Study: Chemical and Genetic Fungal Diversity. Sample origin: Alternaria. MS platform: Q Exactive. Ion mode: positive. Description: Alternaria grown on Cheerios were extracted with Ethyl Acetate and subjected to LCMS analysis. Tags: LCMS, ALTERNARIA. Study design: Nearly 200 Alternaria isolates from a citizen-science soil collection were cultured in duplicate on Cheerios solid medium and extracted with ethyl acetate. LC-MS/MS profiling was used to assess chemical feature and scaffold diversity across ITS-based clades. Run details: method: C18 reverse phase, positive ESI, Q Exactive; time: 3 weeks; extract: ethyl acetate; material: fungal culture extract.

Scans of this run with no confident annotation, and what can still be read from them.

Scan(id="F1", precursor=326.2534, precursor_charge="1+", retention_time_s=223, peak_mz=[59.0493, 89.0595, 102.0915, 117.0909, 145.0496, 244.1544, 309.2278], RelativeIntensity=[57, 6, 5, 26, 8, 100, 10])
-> Losses from the precursor: NH3 to 309.2278. Peaks explained: 117.0909 C6H13O2+, 59.0493 C3H7O+. Ion formula probably C15H36NO6+.

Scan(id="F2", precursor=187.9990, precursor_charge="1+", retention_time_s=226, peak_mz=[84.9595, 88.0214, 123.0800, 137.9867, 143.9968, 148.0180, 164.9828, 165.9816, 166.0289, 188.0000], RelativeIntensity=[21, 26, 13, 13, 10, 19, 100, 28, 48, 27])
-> Probably not a sample metabolite as such: calcium adduct ion, CaC6H7NO2Na+.

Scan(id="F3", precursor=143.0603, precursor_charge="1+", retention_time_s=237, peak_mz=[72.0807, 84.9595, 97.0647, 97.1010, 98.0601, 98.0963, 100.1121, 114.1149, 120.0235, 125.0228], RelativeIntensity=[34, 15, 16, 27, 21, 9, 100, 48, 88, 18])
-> Unknown.

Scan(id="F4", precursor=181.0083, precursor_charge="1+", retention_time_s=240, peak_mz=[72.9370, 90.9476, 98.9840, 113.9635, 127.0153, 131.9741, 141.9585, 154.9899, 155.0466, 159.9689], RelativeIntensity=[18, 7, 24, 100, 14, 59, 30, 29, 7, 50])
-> Likely inorganic or metal-containing ion.

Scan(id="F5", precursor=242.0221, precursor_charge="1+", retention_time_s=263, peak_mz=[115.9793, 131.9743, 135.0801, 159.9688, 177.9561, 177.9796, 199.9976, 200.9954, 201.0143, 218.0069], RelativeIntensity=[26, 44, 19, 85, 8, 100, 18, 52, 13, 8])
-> Likely inorganic or metal-containing ion.

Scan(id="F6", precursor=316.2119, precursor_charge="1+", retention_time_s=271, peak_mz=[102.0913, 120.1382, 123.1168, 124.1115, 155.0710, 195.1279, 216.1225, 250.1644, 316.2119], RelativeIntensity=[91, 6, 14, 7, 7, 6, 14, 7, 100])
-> Peaks explained: 216.1225 C10H18NO4+, 155.0710 C8H11O3+, 123.1168 C9H15+, 102.0913 C5H12NO+. [M+H]+ of C16H29NO5; best candidate, uncertain: COC(=O)CCC(=O)OCCN1C(C)(C)CC(O)CC1(C)C.
Candidates for C16H29NO5 [M+H]+, with the chance of each: COC(=O)CCC(=O)OCCN1C(C)(C)CC(O)CC1(C)C 0.56 | C=C(CC(=O)OC)OOCCN1C(C)(C)CC(O)CC1(C)C 0.07 | COC(=O)CCC(=O)OCCN1C(C)(C)CCC(O)C1(C)C 0.05 | not listed 0.32

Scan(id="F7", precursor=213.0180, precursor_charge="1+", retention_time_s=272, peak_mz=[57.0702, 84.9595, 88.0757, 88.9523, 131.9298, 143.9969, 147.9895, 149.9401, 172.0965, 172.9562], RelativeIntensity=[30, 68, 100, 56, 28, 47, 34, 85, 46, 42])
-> By mass alone: 57.0702 C4H9+.

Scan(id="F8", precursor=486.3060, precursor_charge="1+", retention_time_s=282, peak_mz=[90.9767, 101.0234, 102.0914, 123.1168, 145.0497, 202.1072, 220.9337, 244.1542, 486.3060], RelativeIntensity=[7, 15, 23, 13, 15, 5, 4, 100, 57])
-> Fragments: 244.1542 C12H22NO4+, 102.0914 C5H12NO+, 101.0234 C4H5O3+. Ion formula probably C25H44NO8+.
Candidates for C25H43NO8 [M+H]+, with the chance of each: CC(C)OC(=O)CCC(=O)OCCN1C(C)(C)CC(OC(=O)CCC(=O)OC(C)C)CC1(C)C (in silico) 0.11 | not listed 0.89

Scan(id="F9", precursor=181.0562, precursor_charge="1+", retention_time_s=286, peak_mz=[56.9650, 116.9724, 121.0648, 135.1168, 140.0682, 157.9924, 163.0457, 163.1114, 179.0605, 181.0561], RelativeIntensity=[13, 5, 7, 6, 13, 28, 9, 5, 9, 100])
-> Losses from the precursor: H2O to 163.0457. By mass alone: 121.0648 C8H9O+.

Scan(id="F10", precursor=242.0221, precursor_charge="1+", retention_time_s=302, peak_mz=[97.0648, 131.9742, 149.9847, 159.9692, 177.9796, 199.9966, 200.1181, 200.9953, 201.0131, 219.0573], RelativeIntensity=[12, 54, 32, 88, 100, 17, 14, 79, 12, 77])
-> Unassigned.

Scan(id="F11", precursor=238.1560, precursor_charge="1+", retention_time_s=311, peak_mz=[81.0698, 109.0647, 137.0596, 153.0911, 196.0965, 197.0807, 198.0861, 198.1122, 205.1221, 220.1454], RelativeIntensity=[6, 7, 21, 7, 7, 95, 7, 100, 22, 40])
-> Losses from the precursor: H2O to 220.1454. By mass alone: 153.0911 C9H13O2+, 109.0647 C7H9O+, 81.0698 C6H9+.

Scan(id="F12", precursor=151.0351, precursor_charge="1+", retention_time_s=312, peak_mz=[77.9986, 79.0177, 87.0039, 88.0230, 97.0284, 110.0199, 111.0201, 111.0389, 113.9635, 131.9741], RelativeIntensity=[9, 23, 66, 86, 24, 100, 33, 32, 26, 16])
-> By mass alone: 97.0284 C5H5O2+.

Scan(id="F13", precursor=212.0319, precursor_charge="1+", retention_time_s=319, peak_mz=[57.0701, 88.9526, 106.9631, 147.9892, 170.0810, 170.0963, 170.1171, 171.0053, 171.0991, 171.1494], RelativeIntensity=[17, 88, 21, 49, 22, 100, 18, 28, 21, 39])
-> By mass alone: 57.0701 C4H9+.

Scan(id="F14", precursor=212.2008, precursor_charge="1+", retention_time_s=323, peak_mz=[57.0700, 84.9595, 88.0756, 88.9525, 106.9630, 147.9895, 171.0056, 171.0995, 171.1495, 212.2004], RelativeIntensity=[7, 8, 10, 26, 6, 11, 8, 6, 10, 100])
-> Ion formula probably C13H26NO+. This spectrum alone may not be enough to confirm it.

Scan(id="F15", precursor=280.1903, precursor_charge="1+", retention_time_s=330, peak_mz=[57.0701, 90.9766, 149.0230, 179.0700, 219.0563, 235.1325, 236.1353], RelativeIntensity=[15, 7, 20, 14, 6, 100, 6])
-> Losses from the precursor: C2H7N to 235.1325. Main product ions: 235.1325 C14H19O3+, 149.0230 C8H5O3+. C16H26NO3+; most likely C16H22O3 as [M+NH4]+. No structure assigned.

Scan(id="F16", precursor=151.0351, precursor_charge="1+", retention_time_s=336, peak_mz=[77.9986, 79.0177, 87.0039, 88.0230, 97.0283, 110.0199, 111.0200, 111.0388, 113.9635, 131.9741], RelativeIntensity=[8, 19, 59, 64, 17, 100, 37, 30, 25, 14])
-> By mass alone: 97.0283 C5H5O2+.

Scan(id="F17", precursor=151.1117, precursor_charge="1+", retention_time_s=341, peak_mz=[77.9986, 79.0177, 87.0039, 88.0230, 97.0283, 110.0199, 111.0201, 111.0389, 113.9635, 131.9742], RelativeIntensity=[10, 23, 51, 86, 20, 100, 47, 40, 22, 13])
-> By mass alone: 79.0177 C5H3O+.

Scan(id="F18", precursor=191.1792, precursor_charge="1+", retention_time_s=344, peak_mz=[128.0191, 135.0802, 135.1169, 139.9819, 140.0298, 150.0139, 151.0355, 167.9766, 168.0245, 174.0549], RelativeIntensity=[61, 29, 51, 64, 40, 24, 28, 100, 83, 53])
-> Losses from the precursor: C4H8 to 135.1169. Ion formula probably C14H23+.

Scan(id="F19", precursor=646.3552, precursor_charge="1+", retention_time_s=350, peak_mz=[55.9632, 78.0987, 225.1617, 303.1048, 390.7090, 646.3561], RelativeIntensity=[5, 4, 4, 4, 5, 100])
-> Ion formula probably C31H53KN5O7+. Another ion of the same compound would help confirm this.

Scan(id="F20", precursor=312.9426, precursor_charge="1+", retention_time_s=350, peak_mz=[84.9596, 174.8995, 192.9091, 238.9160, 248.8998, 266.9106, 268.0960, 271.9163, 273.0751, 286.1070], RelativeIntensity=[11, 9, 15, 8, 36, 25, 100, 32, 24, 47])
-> Likely inorganic or metal-containing ion.

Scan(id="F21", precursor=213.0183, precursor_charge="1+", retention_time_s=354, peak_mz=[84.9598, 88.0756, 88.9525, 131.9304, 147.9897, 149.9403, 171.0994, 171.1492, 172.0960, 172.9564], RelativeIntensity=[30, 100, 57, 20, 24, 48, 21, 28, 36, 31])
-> No annotation.

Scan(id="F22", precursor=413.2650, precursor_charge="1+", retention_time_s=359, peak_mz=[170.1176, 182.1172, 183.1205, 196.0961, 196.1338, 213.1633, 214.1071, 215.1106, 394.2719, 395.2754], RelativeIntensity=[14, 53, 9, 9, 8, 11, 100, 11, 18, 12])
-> Ion formula probably C24H38NaO4+. Another ion of the same compound would help confirm this. Much of the strong signal is not assigned to this ion.

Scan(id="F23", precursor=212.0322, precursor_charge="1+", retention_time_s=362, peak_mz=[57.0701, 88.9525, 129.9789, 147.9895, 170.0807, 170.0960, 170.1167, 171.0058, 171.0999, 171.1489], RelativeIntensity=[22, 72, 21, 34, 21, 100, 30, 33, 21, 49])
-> By mass alone: 57.0701 C4H9+.

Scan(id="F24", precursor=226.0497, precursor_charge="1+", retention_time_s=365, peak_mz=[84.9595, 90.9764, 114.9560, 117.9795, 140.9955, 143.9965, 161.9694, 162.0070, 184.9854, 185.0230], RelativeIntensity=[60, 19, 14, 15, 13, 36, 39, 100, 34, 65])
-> Probably not a sample metabolite as such: calcium adduct ion, CaC7H12N3O3+.

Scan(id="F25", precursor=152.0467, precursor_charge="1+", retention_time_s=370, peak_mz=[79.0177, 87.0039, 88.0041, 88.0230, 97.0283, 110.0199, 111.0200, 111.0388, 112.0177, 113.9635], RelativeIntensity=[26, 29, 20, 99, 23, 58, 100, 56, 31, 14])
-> By mass alone: 97.0283 C5H5O2+, 79.0177 C5H3O+.

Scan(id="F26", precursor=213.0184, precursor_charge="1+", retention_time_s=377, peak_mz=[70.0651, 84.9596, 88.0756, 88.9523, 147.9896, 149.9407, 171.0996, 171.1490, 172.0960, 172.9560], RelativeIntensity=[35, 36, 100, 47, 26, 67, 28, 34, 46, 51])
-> Unknown.

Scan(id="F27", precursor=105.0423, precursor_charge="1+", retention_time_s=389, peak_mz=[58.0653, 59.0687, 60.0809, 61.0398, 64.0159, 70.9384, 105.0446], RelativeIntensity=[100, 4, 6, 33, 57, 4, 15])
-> Not annotated.

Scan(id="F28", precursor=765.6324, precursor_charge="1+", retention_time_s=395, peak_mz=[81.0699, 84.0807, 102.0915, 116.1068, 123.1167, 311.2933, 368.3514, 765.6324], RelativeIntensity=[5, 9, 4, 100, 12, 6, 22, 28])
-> By mass alone: 123.1167 C9H15+, 116.1068 C6H14NO+, 84.0807 C5H10N+.

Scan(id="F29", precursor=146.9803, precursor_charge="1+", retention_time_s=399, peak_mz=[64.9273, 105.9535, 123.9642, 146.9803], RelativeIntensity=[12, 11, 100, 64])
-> Probably not a sample metabolite as such: magnesium adduct ion, MgC2H4N2O2Cl+.

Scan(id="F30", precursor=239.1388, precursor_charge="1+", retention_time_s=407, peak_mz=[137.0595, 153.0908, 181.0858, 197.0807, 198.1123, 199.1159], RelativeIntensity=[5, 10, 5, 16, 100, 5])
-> Assigned ions: 198.1123 C10H16NO3+, 181.0858 C10H13O3+, 153.0908 C9H13O2+, 137.0595 C8H9O2+. Ion formula probably C12H19N2O3+.

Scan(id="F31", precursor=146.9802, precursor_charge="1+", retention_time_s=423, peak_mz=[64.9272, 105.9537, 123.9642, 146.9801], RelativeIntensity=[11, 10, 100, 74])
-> Probably not a sample metabolite as such: magnesium adduct ion, MgC2H4N2O2Cl+.

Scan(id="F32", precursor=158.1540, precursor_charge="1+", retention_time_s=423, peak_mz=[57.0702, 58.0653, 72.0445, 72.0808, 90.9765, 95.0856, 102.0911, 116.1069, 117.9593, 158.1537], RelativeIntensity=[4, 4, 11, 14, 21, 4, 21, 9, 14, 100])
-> Losses from the precursor: C3H6 to 116.1069, C4H8 to 102.0911. Main product ions: 116.1069 C6H14NO+, 102.0911 C5H12NO+, 72.0808 C4H10N+, 72.0445 C3H6NO+. C9H20NO+; most likely C9H19NO as [M+H]+. No structure assigned.

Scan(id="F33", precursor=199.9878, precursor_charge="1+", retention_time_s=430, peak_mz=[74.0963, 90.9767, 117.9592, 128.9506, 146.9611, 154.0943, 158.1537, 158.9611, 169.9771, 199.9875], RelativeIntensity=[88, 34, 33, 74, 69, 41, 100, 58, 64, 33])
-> Probably not a sample metabolite as such: iron adduct ion, FeC5H8N2O3+.

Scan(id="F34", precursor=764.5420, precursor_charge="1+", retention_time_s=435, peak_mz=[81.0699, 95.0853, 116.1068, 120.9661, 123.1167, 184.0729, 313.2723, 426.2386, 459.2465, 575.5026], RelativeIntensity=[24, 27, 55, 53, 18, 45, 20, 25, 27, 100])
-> Ion formula probably C40H79NO10P+.
